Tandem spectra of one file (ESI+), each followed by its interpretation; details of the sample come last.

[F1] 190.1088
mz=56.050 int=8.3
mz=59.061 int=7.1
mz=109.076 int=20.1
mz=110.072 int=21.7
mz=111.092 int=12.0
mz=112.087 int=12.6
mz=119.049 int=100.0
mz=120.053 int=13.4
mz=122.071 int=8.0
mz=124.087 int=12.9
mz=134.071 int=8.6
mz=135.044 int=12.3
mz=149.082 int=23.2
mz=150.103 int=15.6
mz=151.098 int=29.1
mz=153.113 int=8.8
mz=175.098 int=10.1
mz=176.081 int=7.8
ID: Composition C9H12N5+; not identified further. This scan alone may not settle the call. Elutes at 7.3 min.

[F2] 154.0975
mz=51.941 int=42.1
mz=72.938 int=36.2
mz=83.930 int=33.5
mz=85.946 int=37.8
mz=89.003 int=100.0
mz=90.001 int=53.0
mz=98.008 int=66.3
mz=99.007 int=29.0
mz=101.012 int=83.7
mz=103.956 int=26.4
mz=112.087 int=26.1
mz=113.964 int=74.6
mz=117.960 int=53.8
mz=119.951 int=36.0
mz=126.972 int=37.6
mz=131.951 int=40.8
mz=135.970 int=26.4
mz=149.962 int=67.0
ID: Tentative composition C7H12N3O+. Some main peaks are unassigned, so the spectrum may be mixed. Elutes at 8.3 min.

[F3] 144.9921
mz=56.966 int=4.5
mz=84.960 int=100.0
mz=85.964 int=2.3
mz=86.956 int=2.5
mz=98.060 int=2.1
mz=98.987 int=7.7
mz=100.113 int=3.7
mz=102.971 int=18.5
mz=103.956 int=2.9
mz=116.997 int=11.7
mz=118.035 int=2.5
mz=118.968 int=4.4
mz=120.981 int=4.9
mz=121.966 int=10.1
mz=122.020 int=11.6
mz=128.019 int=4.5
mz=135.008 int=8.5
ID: Likely inorganic or metal-containing ion. Confidence 0.80. Elutes at 9.9 min.

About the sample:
Mass spectrometer: Q Exactive
Study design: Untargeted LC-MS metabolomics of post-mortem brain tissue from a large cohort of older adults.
This injection: run type: blank
Project: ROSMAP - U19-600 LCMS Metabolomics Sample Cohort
